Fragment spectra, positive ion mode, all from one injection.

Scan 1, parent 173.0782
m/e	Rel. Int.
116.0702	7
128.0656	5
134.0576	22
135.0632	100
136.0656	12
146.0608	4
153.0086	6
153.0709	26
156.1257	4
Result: Precursor loses HF to 153.0709. Small ions: 116.0702 C5H10NO2+. tR 1.3 min.

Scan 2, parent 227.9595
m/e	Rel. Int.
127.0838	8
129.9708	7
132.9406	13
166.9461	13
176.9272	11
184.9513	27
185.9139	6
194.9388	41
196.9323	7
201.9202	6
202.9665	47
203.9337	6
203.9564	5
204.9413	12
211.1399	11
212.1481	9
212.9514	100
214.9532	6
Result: Reads as inorganic or metal-containing ion. tR 3.8 min.

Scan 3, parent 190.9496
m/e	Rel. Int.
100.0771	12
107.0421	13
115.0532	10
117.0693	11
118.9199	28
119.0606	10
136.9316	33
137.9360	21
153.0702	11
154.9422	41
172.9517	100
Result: Reads as inorganic or metal-containing ion. A better scan would help confirm this. tR 4.7 min.

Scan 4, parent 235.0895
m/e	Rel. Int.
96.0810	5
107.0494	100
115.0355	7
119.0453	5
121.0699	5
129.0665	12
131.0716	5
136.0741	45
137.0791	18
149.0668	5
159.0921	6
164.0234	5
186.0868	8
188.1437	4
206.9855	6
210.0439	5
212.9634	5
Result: Formula candidates: C12H15N2OS+ (score 0.29, explains 47%). tR 8.0 min.

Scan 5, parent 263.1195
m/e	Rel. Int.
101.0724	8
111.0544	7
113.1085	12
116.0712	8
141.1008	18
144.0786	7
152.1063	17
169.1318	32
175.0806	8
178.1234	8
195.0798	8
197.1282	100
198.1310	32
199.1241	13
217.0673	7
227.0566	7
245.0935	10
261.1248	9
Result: Small ions: 116.0712 C5H10NO2+, 113.1085 C6H13N2+, 101.0724 C4H9N2O+. tR 8.2 min.

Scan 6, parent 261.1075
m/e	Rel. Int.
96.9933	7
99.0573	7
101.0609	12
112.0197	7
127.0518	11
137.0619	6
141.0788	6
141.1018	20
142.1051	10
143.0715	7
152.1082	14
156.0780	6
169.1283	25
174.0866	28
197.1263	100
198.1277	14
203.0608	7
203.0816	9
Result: Formula candidates: C10H17N2O6+ (score 0.19, explains 65%). tR 8.2 min.

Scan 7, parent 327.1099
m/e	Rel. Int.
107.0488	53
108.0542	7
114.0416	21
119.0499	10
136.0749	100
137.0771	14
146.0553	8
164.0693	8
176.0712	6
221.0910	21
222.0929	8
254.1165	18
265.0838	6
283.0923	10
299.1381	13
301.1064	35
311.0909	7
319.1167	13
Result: Formula candidates: C16H15N4O4+ (score 0.20, explains 86%). tR 8.4 min.

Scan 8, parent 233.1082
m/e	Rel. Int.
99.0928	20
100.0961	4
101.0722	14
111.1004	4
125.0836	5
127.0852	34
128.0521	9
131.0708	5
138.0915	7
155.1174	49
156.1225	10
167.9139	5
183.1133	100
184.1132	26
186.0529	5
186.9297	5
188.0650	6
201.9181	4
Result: Small ions: 101.0722 C4H9N2O+, 99.0928 C5H11N2+. tR 8.7 min.

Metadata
Species named by the depositors: Colostethus panamansis
Acquired on: maXis
Sample: extract: ethyl acetate; setting: dorsal skin; medium: R2A broth
Data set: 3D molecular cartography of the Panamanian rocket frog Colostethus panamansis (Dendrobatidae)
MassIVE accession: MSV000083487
